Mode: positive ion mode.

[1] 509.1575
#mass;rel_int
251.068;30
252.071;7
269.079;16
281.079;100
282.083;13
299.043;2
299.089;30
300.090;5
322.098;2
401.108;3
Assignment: Ion C29H26NaO7+, likely [M+Na]+ of C29H26O7; structure open. This scan alone may not settle the call. (p = 0.83). Retention time: 5.9 min.
Fragment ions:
  m/z 251.068 C14H12NaO3+
  m/z 269.079 C14H14NaO4+

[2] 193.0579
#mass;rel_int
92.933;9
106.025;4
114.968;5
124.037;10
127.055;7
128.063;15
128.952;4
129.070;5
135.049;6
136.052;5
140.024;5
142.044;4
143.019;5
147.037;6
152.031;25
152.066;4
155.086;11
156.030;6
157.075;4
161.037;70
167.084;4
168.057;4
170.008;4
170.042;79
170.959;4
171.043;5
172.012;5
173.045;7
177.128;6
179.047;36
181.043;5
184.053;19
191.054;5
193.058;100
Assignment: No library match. No formula scored well. Low-mass fragments fit 129.070 C10H9+. Retention time: 5.6 min.

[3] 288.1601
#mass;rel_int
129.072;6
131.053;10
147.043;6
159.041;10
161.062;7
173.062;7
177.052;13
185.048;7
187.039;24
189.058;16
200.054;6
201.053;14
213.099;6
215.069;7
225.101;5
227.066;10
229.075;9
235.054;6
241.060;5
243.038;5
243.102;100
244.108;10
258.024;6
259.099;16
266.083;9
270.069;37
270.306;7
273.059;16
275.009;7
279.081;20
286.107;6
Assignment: Tentative composition C17H22NO3+. (p = 0.83). Retention time: 6.1 min.
Fragment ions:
  m/z 147.043 C9H7O2+
  m/z 187.039 C11H7O3+
  m/z 201.053 C12H9O3+
  m/z 215.069 C13H11O3+
  m/z 243.102 C15H15O3+

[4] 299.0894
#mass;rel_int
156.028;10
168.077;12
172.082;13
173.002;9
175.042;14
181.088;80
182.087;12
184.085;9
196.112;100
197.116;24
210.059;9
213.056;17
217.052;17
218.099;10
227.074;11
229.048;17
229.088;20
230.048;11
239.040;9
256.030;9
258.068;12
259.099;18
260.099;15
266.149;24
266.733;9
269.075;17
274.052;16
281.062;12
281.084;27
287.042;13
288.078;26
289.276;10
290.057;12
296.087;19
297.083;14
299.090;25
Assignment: Tentative composition C15H16NaO5+. This scan alone may not settle the call. Some main peaks are unassigned, so the spectrum may be mixed. Retention time: 5.8 min.

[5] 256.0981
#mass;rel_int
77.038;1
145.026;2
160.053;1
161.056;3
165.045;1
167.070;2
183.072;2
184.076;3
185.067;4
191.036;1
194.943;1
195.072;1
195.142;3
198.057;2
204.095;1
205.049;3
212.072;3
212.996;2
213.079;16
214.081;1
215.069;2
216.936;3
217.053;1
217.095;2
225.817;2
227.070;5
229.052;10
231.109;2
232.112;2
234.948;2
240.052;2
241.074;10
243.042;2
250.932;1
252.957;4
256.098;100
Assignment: Tentative composition C15H14NO3+. Retention time: 5.6 min.

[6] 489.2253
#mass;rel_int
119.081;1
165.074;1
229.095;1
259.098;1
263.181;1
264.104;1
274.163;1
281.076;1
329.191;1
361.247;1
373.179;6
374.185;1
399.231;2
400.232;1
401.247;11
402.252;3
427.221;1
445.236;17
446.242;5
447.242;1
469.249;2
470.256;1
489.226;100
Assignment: Ion C28H34NaO6+, likely [M+Na]+ of C28H34O6; structure open. (p = 0.86). Retention time: 5.6 min.
Fragment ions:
  m/z 259.098 C15H15O4+
  m/z 263.181 C20H23+
  m/z 445.236 C27H34NaO4+
  m/z 489.226 C28H34NaO6+ (precursor)

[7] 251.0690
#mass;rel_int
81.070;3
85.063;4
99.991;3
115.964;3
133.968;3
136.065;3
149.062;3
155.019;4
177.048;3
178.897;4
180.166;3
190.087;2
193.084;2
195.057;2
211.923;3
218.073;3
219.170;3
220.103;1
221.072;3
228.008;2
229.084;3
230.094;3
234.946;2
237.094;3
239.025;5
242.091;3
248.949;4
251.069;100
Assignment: Ion formula C14H12NaO3+; adduct and structure open. Another ion of the same compound would help confirm this. Retention time: 6.0 min.

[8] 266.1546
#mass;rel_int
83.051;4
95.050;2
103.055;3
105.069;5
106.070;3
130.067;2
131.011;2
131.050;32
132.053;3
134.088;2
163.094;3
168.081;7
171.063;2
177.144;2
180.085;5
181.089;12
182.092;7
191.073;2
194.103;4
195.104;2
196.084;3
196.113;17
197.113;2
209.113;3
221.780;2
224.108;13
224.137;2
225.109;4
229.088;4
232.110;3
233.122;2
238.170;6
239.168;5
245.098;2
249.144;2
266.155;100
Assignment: Tentative composition C18H20NO+. (p = 0.82). Retention time: 5.9 min.
Possible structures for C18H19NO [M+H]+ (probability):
  1-methyl-2,6-diphenylpiperidin-4-one, CN1C(c2ccccc2)CC(=O)CC1c1ccccc1, p=0.18
  N-methyl-3-phenyl-N-(2-phenylethyl)prop-2-enamide, CN(CCc1ccccc1)C(=O)C=Cc1ccccc1, p=0.08
  3-methyl-2,6-diphenylpiperidin-4-one, CC1C(=O)CC(c2ccccc2)NC1c1ccccc1, p=0.06
  something else, p=0.68
Fragment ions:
  m/z 95.050 C6H7O+
  m/z 103.055 C8H7+
  m/z 105.069 C8H9+
  m/z 131.050 C9H7O+
  m/z 168.081 C12H10N+
  m/z 196.113 C14H14N+
  m/z 224.108 C15H14NO+
  m/z 232.110 C17H14N+
  m/z 266.155 C18H20NO+ (precursor)

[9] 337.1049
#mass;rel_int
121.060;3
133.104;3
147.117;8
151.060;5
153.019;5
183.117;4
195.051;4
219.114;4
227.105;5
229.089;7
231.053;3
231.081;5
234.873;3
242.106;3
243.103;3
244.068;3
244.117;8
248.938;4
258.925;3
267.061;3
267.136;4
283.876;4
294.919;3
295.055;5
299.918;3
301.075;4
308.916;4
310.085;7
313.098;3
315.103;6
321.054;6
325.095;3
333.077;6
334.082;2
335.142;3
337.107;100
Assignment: Ion formula C18H18NaO5+; adduct and structure open. Another ion of the same compound would help confirm this. Retention time: 6.0 min.

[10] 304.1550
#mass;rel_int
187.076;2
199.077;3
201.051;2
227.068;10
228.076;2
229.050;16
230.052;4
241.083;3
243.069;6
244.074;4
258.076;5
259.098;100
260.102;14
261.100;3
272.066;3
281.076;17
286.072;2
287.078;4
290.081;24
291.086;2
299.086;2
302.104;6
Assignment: Tentative composition C17H22NO4+. (p = 0.73). Retention time: 5.8 min.
Fragment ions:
  m/z 227.068 C14H11O3+
  m/z 259.098 C15H15O4+

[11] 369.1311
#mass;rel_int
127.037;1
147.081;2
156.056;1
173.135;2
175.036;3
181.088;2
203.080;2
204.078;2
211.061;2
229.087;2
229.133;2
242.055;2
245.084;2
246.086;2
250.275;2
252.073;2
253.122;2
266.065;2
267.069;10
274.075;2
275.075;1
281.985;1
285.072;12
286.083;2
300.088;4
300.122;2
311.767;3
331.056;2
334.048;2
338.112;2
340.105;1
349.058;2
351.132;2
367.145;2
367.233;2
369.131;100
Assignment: Tentative composition C19H22NaO6+. Retention time: 5.9 min.

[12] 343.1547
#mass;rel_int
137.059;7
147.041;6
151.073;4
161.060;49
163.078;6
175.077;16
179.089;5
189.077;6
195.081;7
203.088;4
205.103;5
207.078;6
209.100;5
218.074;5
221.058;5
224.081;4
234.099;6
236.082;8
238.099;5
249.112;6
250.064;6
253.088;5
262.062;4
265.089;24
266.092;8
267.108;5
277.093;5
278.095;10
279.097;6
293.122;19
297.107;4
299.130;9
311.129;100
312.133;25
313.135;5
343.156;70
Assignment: Ion C20H23O5+, likely [M+H]+ of C20H22O5; structure open. (p = 0.90). Retention time: 5.7 min.
Fragment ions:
  m/z 137.059 C8H9O2+
  m/z 161.060 C10H9O2+
  m/z 175.077 C11H11O2+
  m/z 189.077 C8H13O5+
  m/z 195.081 C14H11O+
  m/z 205.103 C16H13+
  m/z 249.112 C14H17O4+
  m/z 253.088 C16H13O3+
  m/z 299.130 C18H19O4+
  m/z 311.129 C19H19O4+
  m/z 343.156 C20H23O5+ (precursor)

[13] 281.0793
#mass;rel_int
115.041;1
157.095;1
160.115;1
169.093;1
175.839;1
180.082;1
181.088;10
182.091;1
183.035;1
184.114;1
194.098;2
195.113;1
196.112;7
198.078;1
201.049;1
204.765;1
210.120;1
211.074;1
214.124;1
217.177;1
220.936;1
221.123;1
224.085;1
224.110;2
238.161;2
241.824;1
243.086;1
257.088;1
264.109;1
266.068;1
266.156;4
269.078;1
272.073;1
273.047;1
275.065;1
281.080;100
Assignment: Tentative composition C15H14NaO4+. This scan alone may not settle the call. Retention time: 5.8 min.

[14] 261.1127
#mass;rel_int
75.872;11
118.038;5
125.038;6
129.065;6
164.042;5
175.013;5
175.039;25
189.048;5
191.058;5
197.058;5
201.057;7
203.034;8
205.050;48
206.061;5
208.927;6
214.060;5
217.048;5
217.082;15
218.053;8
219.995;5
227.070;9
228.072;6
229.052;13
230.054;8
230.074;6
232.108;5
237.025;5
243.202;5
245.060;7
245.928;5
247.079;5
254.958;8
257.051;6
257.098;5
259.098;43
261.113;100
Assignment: Tentative composition C15H17O4+. Retention time: 5.6 min.

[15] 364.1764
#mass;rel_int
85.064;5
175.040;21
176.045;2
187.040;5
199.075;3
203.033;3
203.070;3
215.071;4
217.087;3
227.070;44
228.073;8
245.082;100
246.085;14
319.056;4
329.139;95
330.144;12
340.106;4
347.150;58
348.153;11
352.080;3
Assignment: Tentatively CC(C)CC(=O)OC1C(O)c2c(ccc3ccc(=O)oc23)OC1(C)C or a related isomer (C19H22O6, [M+NH4]+). Class: Coumarins and derivatives. (p = 0.51). Retention time: 5.9 min.
Possible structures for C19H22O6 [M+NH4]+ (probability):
  CC(C)CC(=O)OC1C(O)c2c(ccc3ccc(=O)oc23)OC1(C)C, p=0.34
  CC(C)CC(=O)OC1c2c(ccc3ccc(=O)oc23)OC(C)(C)C1O, p=0.08
  CCC(C)C(=O)OC1C(O)c2c(ccc3ccc(=O)oc23)OC1(C)C, p=0.06
  CCC(C)C(=O)OC1c2c(ccc3ccc(=O)oc23)OC(C)(C)C1O, p=0.03
  something else, p=0.49
Fragment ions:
  m/z 85.064 C5H9O+
  m/z 175.040 C10H7O3+
  m/z 187.040 C11H7O3+
  m/z 245.082 C14H13O4+
  m/z 329.139 C19H21O5+
  m/z 347.150 C19H23O6+

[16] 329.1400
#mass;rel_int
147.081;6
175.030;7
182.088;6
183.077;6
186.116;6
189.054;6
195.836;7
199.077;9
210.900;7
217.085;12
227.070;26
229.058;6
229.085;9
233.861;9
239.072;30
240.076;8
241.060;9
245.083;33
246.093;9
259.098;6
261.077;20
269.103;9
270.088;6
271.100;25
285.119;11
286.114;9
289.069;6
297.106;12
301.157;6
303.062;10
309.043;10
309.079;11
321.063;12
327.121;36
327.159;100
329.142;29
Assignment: Tentative composition C19H21O5+. This scan alone may not settle the call. Retention time: 6.0 min.

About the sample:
Sample origin: Citrus sinensis
Instrument: maXis 4G
Preparation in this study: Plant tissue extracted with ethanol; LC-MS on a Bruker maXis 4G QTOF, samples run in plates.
This injection: strain: Hamlin; hlb disease rating: 1; genotype: rootstock: Swingle; material: Roots
Data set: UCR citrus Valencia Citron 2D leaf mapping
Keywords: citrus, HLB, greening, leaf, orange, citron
